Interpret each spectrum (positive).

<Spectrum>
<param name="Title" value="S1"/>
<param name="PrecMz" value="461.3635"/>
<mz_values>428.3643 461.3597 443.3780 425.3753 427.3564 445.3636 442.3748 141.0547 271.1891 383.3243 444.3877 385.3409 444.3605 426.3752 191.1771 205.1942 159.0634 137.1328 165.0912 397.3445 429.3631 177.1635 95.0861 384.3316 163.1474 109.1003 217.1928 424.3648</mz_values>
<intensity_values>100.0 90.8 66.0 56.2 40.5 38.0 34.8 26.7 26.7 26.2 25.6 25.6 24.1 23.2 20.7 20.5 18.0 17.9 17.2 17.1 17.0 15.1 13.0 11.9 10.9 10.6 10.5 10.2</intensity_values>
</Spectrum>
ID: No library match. Formula: undetermined. Fragments with one fitting formula: 163.1474 C12H19+, 109.1003 C8H13+. tR 817 s.

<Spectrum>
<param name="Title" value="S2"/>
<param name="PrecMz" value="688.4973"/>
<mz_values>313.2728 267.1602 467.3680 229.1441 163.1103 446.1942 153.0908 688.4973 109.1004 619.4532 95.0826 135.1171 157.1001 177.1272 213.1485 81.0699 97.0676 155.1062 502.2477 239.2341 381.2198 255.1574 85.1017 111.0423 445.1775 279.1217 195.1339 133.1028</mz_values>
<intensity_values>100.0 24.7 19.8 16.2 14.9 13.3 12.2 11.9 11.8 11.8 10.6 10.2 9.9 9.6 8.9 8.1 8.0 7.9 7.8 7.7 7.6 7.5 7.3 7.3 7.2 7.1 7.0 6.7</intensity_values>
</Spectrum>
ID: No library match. Formula: undetermined. Fragments with one fitting formula: 157.1001 C12H13+, 155.1062 C9H15O2+, 109.1004 C8H13+, 81.0699 C6H9+. tR 818 s.

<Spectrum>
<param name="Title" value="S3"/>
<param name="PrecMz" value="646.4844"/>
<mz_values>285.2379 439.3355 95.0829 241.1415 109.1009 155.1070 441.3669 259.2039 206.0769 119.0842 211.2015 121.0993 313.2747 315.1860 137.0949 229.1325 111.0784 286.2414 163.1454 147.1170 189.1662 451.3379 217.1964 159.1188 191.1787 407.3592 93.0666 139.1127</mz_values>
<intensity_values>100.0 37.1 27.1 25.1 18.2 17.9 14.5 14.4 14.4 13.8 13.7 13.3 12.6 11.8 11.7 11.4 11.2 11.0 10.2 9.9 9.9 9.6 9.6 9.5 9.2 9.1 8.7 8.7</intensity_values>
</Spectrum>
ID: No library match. Formula: undetermined. Fragments with one fitting formula: 119.0842 C9H11+, 109.1009 C8H13+. tR 818 s.

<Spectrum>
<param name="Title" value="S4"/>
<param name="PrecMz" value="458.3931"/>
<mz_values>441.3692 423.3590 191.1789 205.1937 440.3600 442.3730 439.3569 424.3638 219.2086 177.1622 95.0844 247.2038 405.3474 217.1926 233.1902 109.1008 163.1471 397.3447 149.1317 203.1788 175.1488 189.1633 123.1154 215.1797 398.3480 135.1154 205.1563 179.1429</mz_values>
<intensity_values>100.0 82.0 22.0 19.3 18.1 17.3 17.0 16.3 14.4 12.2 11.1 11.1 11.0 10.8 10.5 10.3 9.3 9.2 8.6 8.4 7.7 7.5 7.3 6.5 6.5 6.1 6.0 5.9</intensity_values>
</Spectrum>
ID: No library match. Formula: undetermined. Fragments with one fitting formula: 163.1471 C12H19+, 135.1154 C10H15+, 123.1154 C9H15+, 109.1008 C8H13+, 95.0844 C7H11+. tR 819 s.

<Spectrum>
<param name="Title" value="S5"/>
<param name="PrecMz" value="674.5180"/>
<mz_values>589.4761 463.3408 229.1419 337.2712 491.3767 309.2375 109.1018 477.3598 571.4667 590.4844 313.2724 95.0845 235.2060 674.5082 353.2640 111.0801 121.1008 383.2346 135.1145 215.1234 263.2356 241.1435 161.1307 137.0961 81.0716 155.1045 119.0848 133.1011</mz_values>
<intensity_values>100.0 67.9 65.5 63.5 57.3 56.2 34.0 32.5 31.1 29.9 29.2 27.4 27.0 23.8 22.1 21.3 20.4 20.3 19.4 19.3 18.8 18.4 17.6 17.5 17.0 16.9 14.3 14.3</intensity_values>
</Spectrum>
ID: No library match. Formula: undetermined. Fragments with one fitting formula: 161.1307 C12H17+, 119.0848 C9H11+, 111.0801 C7H11O+, 95.0845 C7H11+. tR 819 s.

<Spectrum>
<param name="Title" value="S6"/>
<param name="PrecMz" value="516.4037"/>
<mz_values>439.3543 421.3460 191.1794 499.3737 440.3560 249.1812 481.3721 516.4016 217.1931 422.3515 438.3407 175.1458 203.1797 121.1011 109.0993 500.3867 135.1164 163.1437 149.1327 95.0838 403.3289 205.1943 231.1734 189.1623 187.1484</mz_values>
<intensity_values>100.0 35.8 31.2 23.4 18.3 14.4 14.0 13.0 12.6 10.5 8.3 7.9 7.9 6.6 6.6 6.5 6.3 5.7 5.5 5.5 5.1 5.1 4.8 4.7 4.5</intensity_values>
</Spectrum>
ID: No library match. Formula: undetermined. Fragments with one fitting formula: 135.1164 C10H15+. tR 820 s.

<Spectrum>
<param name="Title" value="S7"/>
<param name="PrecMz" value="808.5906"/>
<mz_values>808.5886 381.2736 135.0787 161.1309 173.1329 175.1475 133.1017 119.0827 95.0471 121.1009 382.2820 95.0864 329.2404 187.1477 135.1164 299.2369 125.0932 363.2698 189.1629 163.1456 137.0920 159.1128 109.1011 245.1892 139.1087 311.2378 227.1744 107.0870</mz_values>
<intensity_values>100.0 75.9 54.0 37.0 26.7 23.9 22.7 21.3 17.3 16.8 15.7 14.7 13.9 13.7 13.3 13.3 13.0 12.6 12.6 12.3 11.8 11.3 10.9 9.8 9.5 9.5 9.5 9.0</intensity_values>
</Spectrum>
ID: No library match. Formula: undetermined. Fragments with one fitting formula: 161.1309 C12H17+, 135.1164 C10H15+, 109.1011 C8H13+. tR 820 s.

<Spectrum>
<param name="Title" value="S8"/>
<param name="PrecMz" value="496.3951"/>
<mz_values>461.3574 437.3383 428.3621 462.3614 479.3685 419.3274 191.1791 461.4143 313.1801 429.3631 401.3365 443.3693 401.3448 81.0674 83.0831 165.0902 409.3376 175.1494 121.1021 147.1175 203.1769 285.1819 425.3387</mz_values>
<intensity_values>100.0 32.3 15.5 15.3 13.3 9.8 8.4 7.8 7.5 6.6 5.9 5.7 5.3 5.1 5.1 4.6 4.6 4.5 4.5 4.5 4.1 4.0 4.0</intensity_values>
<ion>"C29H49O4+ loss of H2O + NH3" "" "" "" "C29H51O5+ loss of NH3" "" "" "" "" "" "" "C26H51O5+ loss of C3H3N" "" "" "" "C10H13O2+" "" "" "" "" "" "" "C29H45O2+ loss of H9NO3"</ion>
</Spectrum>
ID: Ion formula probably C29H54NO5+. A better scan would help confirm this. tR 821 s.

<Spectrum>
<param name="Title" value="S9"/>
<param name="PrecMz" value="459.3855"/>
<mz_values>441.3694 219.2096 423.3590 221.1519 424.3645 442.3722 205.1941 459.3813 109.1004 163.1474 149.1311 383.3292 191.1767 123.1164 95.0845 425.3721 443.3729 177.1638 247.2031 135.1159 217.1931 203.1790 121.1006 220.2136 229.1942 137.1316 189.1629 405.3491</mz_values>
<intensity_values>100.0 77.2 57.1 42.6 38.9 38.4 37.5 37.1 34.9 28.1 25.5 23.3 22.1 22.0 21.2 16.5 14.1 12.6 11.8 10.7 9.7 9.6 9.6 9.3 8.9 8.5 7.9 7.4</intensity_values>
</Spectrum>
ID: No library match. Formula: undetermined. Fragments with one fitting formula: 163.1474 C12H19+, 137.1316 C10H17+, 135.1159 C10H15+, 123.1164 C9H15+, 109.1004 C8H13+, 95.0845 C7H11+. tR 822 s.

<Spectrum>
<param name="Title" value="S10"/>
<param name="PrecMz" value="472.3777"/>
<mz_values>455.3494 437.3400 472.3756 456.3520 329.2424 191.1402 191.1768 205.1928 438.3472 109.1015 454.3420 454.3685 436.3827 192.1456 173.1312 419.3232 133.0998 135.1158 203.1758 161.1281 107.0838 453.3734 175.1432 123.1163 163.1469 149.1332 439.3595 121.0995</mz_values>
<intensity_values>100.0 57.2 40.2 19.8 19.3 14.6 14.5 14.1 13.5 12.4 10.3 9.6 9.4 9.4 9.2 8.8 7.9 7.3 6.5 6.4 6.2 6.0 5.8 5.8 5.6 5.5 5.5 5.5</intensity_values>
<ion>"C30H47O3+ loss of NH3" "C30H45O2+ loss of H2O + NH3" "precursor" "" "" "" "" "C15H25+" "C30H46O2+•" "" "C30H46O3+•" "" "" "" "C13H17+" "" "C10H13+" "C10H15+" "" "" "C8H11+" "" "" "C9H15+" "C12H19+" "" "" ""</ion>
</Spectrum>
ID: Ion C30H50NO3+, likely [M+NH4]+ of C30H46O3; structure open. A better scan would help confirm this. tR 824 s.

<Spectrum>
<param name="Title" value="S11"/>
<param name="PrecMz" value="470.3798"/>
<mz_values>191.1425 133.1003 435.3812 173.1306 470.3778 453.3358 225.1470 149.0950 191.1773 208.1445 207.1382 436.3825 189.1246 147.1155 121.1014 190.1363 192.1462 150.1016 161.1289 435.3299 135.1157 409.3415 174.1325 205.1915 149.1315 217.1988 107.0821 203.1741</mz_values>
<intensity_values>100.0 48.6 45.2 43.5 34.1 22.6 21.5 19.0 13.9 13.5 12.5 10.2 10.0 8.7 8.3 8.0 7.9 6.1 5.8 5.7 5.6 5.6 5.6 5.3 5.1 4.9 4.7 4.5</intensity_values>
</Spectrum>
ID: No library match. Formula: undetermined. Fragments with one fitting formula: 173.1306 C13H17+, 150.1016 C8H12N3+, 149.0950 C10H13O+, 147.1155 C11H15+, 135.1157 C10H15+, 133.1003 C10H13+. tR 824 s.

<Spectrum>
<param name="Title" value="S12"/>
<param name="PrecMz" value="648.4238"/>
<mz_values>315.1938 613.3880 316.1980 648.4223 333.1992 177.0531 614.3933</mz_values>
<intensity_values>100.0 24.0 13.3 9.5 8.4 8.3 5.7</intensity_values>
<ion>"C20H27O3+" "" "" "precursor" "" "C10H9O3+" ""</ion>
</Spectrum>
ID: Ion formula probably C40H58NO6+. tR 825 s.

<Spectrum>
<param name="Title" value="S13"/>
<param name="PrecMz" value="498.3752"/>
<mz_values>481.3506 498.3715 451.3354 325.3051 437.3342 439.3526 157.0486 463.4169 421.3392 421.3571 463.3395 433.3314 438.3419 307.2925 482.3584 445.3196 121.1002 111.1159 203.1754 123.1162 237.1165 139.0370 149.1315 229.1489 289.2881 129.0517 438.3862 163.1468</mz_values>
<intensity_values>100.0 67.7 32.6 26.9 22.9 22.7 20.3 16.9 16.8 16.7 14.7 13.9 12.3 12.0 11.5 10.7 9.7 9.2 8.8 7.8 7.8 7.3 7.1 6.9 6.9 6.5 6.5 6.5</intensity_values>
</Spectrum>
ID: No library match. Formula: undetermined. Fragments with one fitting formula: 163.1468 C12H19+, 123.1162 C9H15+, 111.1159 C8H15+. tR 828 s.

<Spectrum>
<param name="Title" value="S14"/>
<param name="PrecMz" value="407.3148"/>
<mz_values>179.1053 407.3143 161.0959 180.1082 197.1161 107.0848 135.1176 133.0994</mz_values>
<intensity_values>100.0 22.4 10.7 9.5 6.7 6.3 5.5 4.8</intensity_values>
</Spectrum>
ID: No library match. Formula candidates: C25H43O4+ (score 0.30, explains 43%). Fragments with one fitting formula: 107.0848 C8H11+. tR 829 s.

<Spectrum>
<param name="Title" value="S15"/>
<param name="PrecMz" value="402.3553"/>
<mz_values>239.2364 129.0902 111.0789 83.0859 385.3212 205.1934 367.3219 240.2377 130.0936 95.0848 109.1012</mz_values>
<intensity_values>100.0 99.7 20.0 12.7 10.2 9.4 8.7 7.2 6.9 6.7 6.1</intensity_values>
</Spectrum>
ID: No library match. Formula candidates: C23H48NO4+ (score 0.82, explains 56%). Assuming C23H48NO4+: fragment formulas: 239.2364 C16H31O+, 205.1934 C15H25+, 129.0902 C7H13O2+, 111.0789 C7H11O+, 109.1012 C8H13+, 95.0848 C7H11+, 83.0859 C6H11+. tR 830 s.

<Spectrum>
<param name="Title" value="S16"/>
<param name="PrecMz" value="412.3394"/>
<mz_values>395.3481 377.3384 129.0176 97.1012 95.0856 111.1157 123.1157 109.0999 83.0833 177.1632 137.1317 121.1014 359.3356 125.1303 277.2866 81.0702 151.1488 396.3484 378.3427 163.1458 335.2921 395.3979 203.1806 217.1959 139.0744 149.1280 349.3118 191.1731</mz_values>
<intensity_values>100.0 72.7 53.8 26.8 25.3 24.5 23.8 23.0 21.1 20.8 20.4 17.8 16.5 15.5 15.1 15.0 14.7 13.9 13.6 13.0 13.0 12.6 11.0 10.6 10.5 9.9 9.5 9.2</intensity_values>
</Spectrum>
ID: Ion C24H46NO4+, likely [M+NH4]+ of C24H42O4; structure open. tR 830 s.

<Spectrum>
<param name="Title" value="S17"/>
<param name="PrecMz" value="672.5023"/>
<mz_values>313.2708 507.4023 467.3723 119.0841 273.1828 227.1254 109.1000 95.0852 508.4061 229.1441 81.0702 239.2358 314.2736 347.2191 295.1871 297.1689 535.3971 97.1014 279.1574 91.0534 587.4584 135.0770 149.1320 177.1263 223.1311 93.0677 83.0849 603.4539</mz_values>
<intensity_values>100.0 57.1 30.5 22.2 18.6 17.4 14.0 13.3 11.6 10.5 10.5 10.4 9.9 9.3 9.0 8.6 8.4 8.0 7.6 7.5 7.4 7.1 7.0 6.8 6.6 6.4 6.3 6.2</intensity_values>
<ion>"C19H37O3+" "C31H55O5+" "" "C9H11+" "C18H25O2+" "C12H19O4+" "C8H13+" "C7H11+" "" "C15H19NO+•" "C6H9+" "C16H31O+" "" "C21H31O4+" "C17H27O4+" "C16H25O5+" "" "C7H13+" "C16H23O4+" "C7H7+" "" "" "" "C12H17O+" "C13H19O3+" "" "C6H11+" ""</ion>
</Spectrum>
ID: Ion C37H70NO9+, likely [M+NH4]+ of C37H66O9; structure open. tR 833 s.

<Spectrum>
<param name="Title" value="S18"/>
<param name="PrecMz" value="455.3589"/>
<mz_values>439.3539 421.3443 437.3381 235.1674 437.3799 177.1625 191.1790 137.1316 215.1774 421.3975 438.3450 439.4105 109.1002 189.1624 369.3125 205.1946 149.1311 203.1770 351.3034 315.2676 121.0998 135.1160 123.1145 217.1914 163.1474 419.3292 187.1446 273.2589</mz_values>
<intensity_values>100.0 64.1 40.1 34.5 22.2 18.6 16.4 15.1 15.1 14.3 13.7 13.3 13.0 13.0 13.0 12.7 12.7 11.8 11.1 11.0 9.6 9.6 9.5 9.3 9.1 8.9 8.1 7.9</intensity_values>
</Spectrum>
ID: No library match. Formula: undetermined. Fragments with one fitting formula: 163.1474 C12H19+, 137.1316 C10H17+, 135.1160 C10H15+, 109.1002 C8H13+. tR 834 s.

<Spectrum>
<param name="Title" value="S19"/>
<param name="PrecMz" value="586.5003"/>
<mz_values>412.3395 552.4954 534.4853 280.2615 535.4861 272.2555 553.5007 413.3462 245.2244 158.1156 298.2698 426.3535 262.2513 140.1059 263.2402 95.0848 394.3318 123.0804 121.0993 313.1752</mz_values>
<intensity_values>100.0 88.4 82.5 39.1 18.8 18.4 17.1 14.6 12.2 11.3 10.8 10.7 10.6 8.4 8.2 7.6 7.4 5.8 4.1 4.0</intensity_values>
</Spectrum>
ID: Tentatively the lipid Cer 34:1;O5 (C34H67NO6, [M+H]+). tR 834 s.

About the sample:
Organism: Euphorbia abdelkuri
MS platform: maXis
Extract: ethyl acetate then acetonitrile
Method: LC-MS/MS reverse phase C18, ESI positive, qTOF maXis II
Material: whole plant, pooled specimens
Setting: botanical garden greenhouse
Study: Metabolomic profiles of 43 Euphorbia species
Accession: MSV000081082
